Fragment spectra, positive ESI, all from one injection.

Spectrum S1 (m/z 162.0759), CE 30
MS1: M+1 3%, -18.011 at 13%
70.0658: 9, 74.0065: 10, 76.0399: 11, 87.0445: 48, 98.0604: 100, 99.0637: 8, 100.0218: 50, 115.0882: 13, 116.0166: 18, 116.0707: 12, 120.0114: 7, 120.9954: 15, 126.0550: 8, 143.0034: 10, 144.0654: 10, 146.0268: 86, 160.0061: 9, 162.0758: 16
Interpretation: Likely formula C6H11NO4 ([M+H]+, ion C6H12NO4+). RT = 532 s

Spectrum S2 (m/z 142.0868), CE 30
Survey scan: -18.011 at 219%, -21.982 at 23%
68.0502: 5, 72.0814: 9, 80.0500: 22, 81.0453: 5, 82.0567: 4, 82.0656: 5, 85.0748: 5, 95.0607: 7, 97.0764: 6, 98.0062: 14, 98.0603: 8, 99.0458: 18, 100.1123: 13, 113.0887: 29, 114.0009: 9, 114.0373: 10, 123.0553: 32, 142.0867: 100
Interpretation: Ion formula probably C7H12NO2+. RT = 532 s

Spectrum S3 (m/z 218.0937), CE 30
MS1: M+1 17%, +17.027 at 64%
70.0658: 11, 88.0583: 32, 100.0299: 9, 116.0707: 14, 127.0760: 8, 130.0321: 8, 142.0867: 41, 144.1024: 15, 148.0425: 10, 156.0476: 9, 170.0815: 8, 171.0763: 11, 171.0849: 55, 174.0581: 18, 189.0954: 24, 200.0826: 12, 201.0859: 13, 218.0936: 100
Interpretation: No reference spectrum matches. No confident formula. Losses from the precursor: H2O to 200.0826. Small ions: 144.1024 C7H14NO2+, 142.0867 C7H12NO2+, 127.0760 C7H11O2+, 116.0707 C5H10NO2+, 70.0658 C4H8N+. Possible markers: 70.0658 (proline immonium). RT = 533 s

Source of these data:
Sample origin: Mus musculus gut microbiota
Mass spectrometer: Thermo Q Exactive Orbitrap
Run details: treatment: 13C-inulin; material: culture medium of fecal microbiota; dose: 4 g/L; time: 24 h; method: HILIC positive mode; matrix: Media
Dataset: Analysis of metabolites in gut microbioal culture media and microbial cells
